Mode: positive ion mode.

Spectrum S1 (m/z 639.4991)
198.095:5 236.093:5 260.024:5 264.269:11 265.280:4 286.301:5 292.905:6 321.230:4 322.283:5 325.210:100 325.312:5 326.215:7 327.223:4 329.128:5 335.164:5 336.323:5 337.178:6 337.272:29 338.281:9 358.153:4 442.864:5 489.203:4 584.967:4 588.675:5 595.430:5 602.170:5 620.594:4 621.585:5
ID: Best ion formula, uncertain: C36H67N2O7+. A better scan would help confirm this. Retention 11.9 min.
Peaks:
- 595.430 = C33H59N2O7+
- 338.281 = C24H36N+
- 336.323 = C22H42NO+
- 335.164 = C22H23O3+
- 325.312 = C21H41O2+
- 325.210 = C17H29N2O4+
- 264.269 = C18H34N+
- 198.095 = C6H16NO6+

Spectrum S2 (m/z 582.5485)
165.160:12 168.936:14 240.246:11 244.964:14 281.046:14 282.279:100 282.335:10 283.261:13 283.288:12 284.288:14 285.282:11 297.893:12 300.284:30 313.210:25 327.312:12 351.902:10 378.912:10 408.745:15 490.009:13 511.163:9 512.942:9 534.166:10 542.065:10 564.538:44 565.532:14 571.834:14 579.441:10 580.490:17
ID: Likely the lipid Cer 36:1;O3 (C36H71NO4, [M+H]+). Much of the strong signal is not assigned to this ion. Retention 12.1 min.

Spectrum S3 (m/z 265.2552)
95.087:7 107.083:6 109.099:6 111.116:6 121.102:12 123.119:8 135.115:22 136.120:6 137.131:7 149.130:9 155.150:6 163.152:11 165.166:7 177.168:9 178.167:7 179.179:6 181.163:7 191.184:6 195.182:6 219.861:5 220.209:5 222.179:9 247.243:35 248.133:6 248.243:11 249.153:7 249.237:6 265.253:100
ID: Best ion formula, uncertain: C18H33O+. Retention 12.5 min.

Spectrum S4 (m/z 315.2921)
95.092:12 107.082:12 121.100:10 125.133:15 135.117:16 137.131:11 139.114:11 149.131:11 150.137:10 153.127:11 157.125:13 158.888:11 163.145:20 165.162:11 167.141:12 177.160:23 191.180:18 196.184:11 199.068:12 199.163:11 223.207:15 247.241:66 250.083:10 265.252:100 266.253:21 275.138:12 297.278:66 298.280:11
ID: Mass differences fit H2O to 297.278. Candidate ion formulas, none certain: C19H39O3+, score 0.85. If right, neutral C19H38O3, [M+H]+. Under C19H39O3+: fragment formulas: 297.278 C19H37O2+, 265.252 C18H33O+, 247.241 C18H31+, 165.162 C12H21+, 153.127 C10H17O+, 149.131 C11H17+, 137.131 C10H17+, 135.117 C10H15+, 125.133 C9H17+, 121.100 C9H13+. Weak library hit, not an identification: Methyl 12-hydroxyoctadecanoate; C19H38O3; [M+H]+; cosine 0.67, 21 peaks. Retention 11.9 min.

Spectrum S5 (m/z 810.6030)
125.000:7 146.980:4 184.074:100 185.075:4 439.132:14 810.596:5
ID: Likely formula C46H84NO8P ([M+H]+, ion C46H85NO8P+). Likely class: Glycerophospholipids. Retention 12.5 min.
Peaks:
- 810.596 = precursor
- 125.000 = C2H6O4P+

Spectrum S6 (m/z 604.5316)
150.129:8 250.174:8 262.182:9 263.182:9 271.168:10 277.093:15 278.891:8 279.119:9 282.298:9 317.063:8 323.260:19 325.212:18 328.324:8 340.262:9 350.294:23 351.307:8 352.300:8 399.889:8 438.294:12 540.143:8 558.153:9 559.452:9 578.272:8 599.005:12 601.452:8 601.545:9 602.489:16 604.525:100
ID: Composition C36H71NNaO4+; not identified further. Another ion of the same compound would help confirm this. Retention 12.0 min.

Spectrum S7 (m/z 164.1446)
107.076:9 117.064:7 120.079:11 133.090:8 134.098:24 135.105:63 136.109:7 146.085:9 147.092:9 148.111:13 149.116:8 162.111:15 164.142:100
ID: Likely formula C11H17N ([M+H]+, ion C11H18N+). A better scan would help confirm this. Retention 12.5 min.
Peaks:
- 164.142 = precursor
- 148.111 = C10H14N+
- 134.098 = C9H12N+
- 120.079 = C8H10N+

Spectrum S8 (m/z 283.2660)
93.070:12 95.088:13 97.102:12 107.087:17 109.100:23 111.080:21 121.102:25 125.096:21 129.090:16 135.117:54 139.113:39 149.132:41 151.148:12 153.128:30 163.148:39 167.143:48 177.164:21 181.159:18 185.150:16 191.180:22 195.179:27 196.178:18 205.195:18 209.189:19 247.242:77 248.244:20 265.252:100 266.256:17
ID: Likely formula C18H34O2 ([M+H]+, ion C18H35O2+). Likely class: Fatty Acyls. Retention 12.5 min.
Peaks:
- 265.252 = C18H33O+
- 247.242 = C18H31+
- 209.189 = C14H25O+
- 205.195 = C15H25+
- 181.159 = C12H21O+
- 167.143 = C11H19O+
- 153.128 = C10H17O+
- 151.148 = C11H19+
- 149.132 = C11H17+
- 139.113 = C9H15O+
- 135.117 = C10H15+
- 129.090 = C7H13O2+
- 125.096 = C8H13O+
- 121.102 = C9H13+
- 111.080 = C7H11O+
- 109.100 = C8H13+
- 107.087 = C8H11+
- 97.102 = C7H13+
- 93.070 = C7H9+

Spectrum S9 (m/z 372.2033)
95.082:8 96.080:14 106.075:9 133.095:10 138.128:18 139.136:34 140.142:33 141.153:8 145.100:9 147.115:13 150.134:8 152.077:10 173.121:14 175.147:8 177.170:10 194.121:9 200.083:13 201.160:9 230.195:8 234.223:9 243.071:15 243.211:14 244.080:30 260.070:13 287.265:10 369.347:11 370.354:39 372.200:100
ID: By mass alone: 140.142 C9H18N+, 138.128 C9H16N+, 133.095 C5H13N2O2+. No formula scored well. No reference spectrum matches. Retention 12.4 min.

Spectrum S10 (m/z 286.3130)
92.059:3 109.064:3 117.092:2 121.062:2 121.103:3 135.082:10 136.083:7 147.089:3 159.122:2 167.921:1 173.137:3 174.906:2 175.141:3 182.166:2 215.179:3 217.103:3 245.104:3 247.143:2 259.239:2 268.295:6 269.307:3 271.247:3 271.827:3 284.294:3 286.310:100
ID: Best ion formula, uncertain: C18H40NO+. A better scan would help confirm this. Retention 12.0 min.

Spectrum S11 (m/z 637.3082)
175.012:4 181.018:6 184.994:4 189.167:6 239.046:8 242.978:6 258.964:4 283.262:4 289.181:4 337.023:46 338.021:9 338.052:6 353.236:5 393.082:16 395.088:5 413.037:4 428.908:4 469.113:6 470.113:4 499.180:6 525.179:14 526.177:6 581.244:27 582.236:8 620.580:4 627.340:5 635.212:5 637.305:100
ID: Likely formula C33H50O8P2 ([M+H]+, ion C33H51O8P2+). A better scan would help confirm this. Retention 12.2 min.
Structure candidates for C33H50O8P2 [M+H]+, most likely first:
- CC(C)(C)c1ccc(OP2(=O)OCC3(CO2)COP(=O)(Oc2ccc(C(C)(C)C)cc2C(C)(C)C)OC3)c(C(C)(C)C)c1: 35%
- other: 65%
Peaks:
- 637.305 = precursor
- 581.244 = C29H43O8P2+
- 525.179 = C25H35O8P2+
- 469.113 = C21H27O8P2+
- 393.082 = C15H23O8P2+
- 283.262 = C18H35O2+

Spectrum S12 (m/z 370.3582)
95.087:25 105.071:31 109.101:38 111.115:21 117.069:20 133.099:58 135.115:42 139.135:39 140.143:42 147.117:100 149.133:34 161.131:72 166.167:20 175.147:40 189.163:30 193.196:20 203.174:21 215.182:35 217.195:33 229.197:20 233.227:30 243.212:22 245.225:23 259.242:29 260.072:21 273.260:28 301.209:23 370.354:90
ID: By mass alone: 140.143 C9H18N+. No formula scored well. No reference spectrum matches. Retention 12.4 min.

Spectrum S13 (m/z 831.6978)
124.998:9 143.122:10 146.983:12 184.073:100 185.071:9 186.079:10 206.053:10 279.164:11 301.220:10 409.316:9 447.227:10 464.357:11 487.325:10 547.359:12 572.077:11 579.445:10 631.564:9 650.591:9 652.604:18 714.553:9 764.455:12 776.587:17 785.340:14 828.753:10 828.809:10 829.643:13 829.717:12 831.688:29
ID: Best ion formula, uncertain: C47H96N2O7P+. Retention 12.4 min.
Peaks:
- 831.688 = precursor
- 652.604 = C44H78NO2+
- 579.445 = C30H64N2O6P+
- 184.073 = C5H15NO4P+
- 146.983 = C4H4O4P+
- 124.998 = C4HN2O3+

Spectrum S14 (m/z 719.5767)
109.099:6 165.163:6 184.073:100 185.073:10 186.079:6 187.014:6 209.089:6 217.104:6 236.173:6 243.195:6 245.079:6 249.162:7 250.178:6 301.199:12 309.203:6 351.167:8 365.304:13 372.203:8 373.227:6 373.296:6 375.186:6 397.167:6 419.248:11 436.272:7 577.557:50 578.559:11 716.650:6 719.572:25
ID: Best ion formula, uncertain: C39H80N2O7P+. A better scan would help confirm this. Retention 12.4 min.
Peaks:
- 719.572 = precursor
- 250.178 = C15H24NO2+
- 243.195 = C14H27O3+
- 165.163 = C12H21+
- 109.099 = C8H13+

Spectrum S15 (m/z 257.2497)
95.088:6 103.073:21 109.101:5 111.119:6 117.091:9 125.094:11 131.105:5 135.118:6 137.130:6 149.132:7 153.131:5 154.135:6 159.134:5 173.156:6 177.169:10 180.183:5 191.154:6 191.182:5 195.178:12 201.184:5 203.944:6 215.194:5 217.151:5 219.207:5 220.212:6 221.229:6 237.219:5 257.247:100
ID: Best ion formula, uncertain: C16H33O2+. Retention 12.3 min.

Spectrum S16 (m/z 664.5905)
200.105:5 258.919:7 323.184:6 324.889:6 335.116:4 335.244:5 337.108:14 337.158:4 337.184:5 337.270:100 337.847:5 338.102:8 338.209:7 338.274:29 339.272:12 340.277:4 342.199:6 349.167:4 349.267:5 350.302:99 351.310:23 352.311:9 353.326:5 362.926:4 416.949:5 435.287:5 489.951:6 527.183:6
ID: Best ion formula, uncertain: C39H79NNaO5+. Retention 11.9 min.
Peaks:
- 349.267 = C20H38NaO3+

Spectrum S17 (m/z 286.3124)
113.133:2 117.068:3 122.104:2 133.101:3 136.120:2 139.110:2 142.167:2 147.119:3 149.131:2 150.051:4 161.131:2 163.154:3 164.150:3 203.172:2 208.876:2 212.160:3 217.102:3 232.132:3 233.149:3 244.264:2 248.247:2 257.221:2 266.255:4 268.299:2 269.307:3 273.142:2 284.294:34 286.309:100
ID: Best ion formula, uncertain: C18H40NO+. Retention 12.5 min.

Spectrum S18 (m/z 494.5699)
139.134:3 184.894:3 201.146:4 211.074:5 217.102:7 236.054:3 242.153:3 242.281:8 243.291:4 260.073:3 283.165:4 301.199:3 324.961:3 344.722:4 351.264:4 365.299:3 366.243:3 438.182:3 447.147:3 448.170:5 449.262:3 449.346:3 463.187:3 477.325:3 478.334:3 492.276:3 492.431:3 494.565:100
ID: Best ion formula, uncertain: C34H72N+. A better scan would help confirm this. Retention 12.4 min.

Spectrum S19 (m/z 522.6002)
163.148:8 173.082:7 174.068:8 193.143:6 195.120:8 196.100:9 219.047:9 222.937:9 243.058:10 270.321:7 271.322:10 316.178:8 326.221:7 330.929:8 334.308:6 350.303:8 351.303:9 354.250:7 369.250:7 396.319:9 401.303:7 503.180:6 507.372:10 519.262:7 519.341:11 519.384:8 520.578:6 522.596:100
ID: Best ion formula, uncertain: C36H76N+. A better scan would help confirm this. Retention 12.0 min.

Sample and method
Source given for the study: mixed oral bacterial isolates
Mass spectrometer: maXis
Material: biofilm extract
Medium: SHI medium with sucrose
Dataset: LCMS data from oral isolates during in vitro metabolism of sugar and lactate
